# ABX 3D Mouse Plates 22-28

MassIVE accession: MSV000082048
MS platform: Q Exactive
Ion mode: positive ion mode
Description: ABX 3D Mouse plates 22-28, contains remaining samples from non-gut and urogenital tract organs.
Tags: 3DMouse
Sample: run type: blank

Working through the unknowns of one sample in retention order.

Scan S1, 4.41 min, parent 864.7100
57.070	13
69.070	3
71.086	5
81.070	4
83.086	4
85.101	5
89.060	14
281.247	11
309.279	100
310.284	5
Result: By mass alone: 89.060 C4H9O2+, 85.101 C6H13+, 71.086 C5H11+, 57.070 C4H9+.

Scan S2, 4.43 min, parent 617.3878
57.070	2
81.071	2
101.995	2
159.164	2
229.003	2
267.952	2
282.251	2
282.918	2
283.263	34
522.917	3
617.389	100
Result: By mass alone: 81.071 C6H9+, 57.070 C4H9+.

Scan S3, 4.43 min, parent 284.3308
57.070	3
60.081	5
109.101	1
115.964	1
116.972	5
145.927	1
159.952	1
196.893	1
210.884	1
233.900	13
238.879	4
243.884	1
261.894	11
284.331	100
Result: Tentative composition C19H42N+.

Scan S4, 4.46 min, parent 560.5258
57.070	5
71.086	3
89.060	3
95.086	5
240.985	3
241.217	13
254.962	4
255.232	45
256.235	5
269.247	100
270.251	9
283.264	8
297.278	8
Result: Likely formula C33H66O5 ([M+NH4]+, ion C33H70NO5+). Class: Fatty Acyls.
Peak assignments: m/z 297.278 C19H37O2+ | m/z 283.264 C18H35O2+ | m/z 269.247 C17H33O2+ | m/z 255.232 C16H31O2+ | m/z 241.217 C15H29O2+ | m/z 95.086 C7H11+ | m/z 57.070 C4H9+

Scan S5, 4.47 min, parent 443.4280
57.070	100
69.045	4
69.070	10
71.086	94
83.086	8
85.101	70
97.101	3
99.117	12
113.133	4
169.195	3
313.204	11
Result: By mass alone: 99.117 C7H15+, 85.101 C6H13+, 83.086 C6H11+, 71.086 C5H11+, 69.070 C5H9+, 57.070 C4H9+. Ranked ion formulas (unconfirmed): C28H59OS+, score 0.12.

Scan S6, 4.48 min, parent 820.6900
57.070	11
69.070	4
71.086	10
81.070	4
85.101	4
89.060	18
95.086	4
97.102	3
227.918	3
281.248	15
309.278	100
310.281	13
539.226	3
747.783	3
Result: By mass alone: 89.060 C4H9O2+, 71.086 C5H11+, 57.070 C4H9+.

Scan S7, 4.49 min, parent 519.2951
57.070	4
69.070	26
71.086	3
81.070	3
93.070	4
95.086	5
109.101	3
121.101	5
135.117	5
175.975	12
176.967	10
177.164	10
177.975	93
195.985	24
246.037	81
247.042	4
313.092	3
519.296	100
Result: By mass alone: 135.117 C10H15+, 121.101 C9H13+, 95.086 C7H11+, 69.070 C5H9+.

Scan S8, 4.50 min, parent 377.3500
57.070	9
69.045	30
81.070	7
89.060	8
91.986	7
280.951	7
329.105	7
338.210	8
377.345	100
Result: By mass alone: 89.060 C4H9O2+, 81.070 C6H9+, 69.045 C3H5N2+, 57.070 C4H9+.

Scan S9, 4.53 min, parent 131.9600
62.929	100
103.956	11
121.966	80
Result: Likely inorganic or metal-containing ion.

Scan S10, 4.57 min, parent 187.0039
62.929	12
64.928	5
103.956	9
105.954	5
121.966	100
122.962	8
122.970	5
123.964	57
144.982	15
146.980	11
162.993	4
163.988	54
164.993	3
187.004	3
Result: Likely inorganic or metal-containing ion.

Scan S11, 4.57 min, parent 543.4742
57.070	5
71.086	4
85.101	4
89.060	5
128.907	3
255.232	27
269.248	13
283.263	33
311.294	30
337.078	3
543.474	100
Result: By mass alone: 89.060 C4H9O2+, 85.101 C6H13+, 71.086 C5H11+, 57.070 C4H9+.

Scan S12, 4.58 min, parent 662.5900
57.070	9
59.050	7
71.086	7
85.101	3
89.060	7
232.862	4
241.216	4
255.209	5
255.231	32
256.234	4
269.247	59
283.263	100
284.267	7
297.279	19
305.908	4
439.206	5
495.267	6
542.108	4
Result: By mass alone: 89.060 C4H9O2+, 71.086 C5H11+, 59.050 C3H7O+, 57.070 C4H9+. Ranked ion formulas (unconfirmed): C45H76NO2+, score 0.32; C38H80NO7+, score 0.27; C42H80NO2S+, score 0.08.

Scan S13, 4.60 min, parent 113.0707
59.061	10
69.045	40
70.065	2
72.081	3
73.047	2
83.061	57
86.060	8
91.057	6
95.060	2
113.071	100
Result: Tentatively OCCn1ccnc1 or a related isomer (C5H8N2O, [M+H]+). Class: Azoles.
Peak assignments: m/z 113.071 precursor | m/z 86.060 C4H8NO+ (loss of HCN) | m/z 83.061 C4H7N2+ (loss of CH2O) | m/z 69.045 C3H5N2+ (loss of C2H4O) | m/z 59.061 C2H7N2+ (loss of C3H2O)
Structure candidates for C5H8N2O [M+H]+, most likely first: 0.34 OCCn1ccnc1 | 0.66 none of these

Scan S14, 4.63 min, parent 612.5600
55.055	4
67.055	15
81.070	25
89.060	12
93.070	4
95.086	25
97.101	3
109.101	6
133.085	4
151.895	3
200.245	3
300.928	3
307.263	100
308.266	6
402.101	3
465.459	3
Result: Tentative composition C37H74NO5+.
Peak assignments: m/z 307.263 C20H35O2+ | m/z 109.101 C8H13+ | m/z 95.086 C7H11+ | m/z 93.070 C7H9+ | m/z 81.070 C6H9+ | m/z 67.055 C5H7+

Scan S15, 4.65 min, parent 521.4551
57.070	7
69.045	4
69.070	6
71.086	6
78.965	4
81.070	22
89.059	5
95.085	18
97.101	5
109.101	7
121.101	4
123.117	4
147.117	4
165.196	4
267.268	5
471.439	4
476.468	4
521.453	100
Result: Ranked ion formulas (unconfirmed): C33H61O4+, score 0.58. Under C33H61O4+: main product ions: 471.439 C29H59O4+, 267.268 C18H35O+, 147.117 C11H15+, 123.117 C9H15+, 121.101 C9H13+, 109.101 C8H13+, 97.101 C7H13+, 95.085 C7H11+, 81.070 C6H9+, 71.086 C5H11+, 69.070 C5H9+, 57.070 C4H9+.

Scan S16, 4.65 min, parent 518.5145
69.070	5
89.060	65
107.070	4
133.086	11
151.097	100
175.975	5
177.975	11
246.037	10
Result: Tentative composition C31H68NO4+.
Peak assignments: m/z 151.097 C6H15O4+ | m/z 69.070 C5H9+
Structure candidates for C31H64O4 [M+NH4]+, most likely first: 0.39 2-[2-(2-pentacosoxyethoxy)ethoxy]ethanol, CCCCCCCCCCCCCCCCCCCCCCCCCOCCOCCOCCO | 0.19 1-[2-[2-(2-dodecoxyethoxy)ethoxy]ethoxy]tridecane, CCCCCCCCCCCCCOCCOCCOCCOCCCCCCCCCCCC | 0.42 none of these

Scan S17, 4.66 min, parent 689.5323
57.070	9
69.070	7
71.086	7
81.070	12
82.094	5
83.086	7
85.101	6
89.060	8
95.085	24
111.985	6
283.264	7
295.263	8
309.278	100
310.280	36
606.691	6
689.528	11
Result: By mass alone: 95.085 C7H11+, 89.060 C4H9O2+, 85.101 C6H13+, 83.086 C6H11+, 81.070 C6H9+, 71.086 C5H11+, 69.070 C5H9+, 57.070 C4H9+.

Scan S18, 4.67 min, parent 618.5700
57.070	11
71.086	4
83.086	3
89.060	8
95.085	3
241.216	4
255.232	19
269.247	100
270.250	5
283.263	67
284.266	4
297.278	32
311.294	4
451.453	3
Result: Tentative composition C36H76NO6+.
Peak assignments: m/z 283.263 C18H35O2+ | m/z 269.247 C17H33O2+ | m/z 255.232 C16H31O2+ | m/z 57.070 C4H9+
Structure candidates for C36H72O6 [M+NH4]+, most likely first: 0.10 2-[2-[2-(2-dodecoxyethoxy)ethoxy]ethoxy]ethyl hexadecanoate, CCCCCCCCCCCCCCCC(=O)OCCOCCOCCOCCOCCCCCCCCCCCC | 0.09 CCCCCCCCCCCCCCCCCCCCCCCCCCCC(=O)OCCOCCOCCOCCO (in silico) | 0.03 2-(hydroxymethyl)-6-triacontan-2-yloxyoxane-3,4,5-triol, CCCCCCCCCCCCCCCCCCCCCCCCCCCCC(C)OC1OC(CO)C(O)C(O)C1O | 0.78 none of these

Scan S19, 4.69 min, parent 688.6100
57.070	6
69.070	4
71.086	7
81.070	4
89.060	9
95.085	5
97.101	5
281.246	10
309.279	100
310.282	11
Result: Ranked ion formulas (unconfirmed): C40H82NO7+, score 0.81. Under C40H82NO7+: fragment formulas: 309.279 C20H37O2+, 281.246 C18H33O2+, 97.101 C7H13+, 95.085 C7H11+, 81.070 C6H9+, 71.086 C5H11+, 69.070 C5H9+, 57.070 C4H9+.

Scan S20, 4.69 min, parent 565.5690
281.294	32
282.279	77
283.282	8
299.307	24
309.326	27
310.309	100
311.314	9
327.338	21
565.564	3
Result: Tentatively N-[2-(hexadecanoylamino)ethyl]octadecanamide, CCCCCCCCCCCCCCCCCC(=O)NCCNC(=O)CCCCCCCCCCCCCCC or a related isomer (C36H72N2O2, [M+H]+). Class: Fatty Acyls.
Peak assignments: m/z 565.564 precursor | m/z 327.338 C20H43N2O+ | m/z 310.309 C20H40NO+ | m/z 309.326 C20H41N2+ | m/z 299.307 C18H39N2O+ | m/z 282.279 C18H36NO+ | m/z 281.294 C18H37N2+
Structure candidates for C36H72N2O2 [M+H]+, most likely first: 0.43 N-[2-(hexadecanoylamino)ethyl]octadecanamide, CCCCCCCCCCCCCCCCCC(=O)NCCNC(=O)CCCCCCCCCCCCCCC | 0.57 none of these

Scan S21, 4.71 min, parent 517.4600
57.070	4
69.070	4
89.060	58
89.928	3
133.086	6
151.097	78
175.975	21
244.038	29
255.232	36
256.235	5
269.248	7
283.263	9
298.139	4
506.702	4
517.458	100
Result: By mass alone: 133.086 C6H13O3+, 89.060 C4H9O2+, 57.070 C4H9+.

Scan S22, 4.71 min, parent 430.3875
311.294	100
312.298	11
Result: Tentative composition C25H52NO4+.
Peak assignments: m/z 311.294 C20H39O2+
Structure candidates for C25H52NO4 [M]+, most likely first: 0.27 bis(2-hydroxyethyl)-methyl-(2-octadecanoyloxyethyl)azanium, CCCCCCCCCCCCCCCCCC(=O)OCC[N+](C)(CCO)CCO | 0.73 none of these

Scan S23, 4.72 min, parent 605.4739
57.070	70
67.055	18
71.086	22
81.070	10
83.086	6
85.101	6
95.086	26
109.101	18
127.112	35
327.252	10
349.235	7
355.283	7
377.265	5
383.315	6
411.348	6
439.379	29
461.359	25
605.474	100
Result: Likely formula C35H66O6 ([M+Na]+, ion C35H66NaO6+). Class: Glycerolipids.
Peak assignments: m/z 605.474 precursor | m/z 461.359 C27H50NaO4+ | m/z 439.379 C27H51O4+ | m/z 411.348 C25H47O4+ | m/z 377.265 C21H38NaO4+ | m/z 349.235 C19H34NaO4+ | m/z 327.252 C17H36NaO4+ | m/z 127.112 C8H15O+ | m/z 109.101 C8H13+ | m/z 95.086 C7H11+ | m/z 85.101 C6H13+ | m/z 83.086 C6H11+ | m/z 81.070 C6H9+ | m/z 71.086 C5H11+ | m/z 67.055 C5H7+ | m/z 57.070 C4H9+

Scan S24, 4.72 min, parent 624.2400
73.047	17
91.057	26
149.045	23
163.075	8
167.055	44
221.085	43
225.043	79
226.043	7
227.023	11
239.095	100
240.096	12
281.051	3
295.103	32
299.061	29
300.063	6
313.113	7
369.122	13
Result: Likely siloxane background ion.

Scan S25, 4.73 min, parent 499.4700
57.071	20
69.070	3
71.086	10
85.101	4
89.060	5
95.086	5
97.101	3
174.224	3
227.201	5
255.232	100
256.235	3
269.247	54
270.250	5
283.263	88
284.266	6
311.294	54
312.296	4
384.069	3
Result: By mass alone: 95.086 C7H11+, 71.086 C5H11+, 57.071 C4H9+. Ranked ion formulas (unconfirmed): C31H63O4+, score 0.39.
